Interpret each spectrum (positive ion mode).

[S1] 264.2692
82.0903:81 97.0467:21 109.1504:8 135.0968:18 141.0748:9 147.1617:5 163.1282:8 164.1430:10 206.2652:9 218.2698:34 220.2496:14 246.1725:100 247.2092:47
Tentative composition C18H34N+. This ion alone may not settle the call. Some main peaks are unassigned, so the spectrum may be mixed. RT 1531 s.

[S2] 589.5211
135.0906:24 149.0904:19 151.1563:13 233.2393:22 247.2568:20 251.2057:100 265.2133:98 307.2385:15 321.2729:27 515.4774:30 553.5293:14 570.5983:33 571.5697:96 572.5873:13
Ion formula C38H69O4+; adduct and structure open. A better scan would help confirm this. Some main peaks are unassigned, so the spectrum may be mixed. RT 1537 s.

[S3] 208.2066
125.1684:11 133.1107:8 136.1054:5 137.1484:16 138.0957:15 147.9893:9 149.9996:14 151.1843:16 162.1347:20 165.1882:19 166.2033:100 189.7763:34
Tentative composition C14H26N+. A better scan would help confirm this. Some main peaks are unassigned, so the spectrum may be mixed. RT 1541 s.

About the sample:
Organism: Homo sapiens
MS platform: LTQ Orbitrap Velos
Time: 24 h
Material: cells
Treatment: mock infection
Strain: HEK293T-ACE2
Title: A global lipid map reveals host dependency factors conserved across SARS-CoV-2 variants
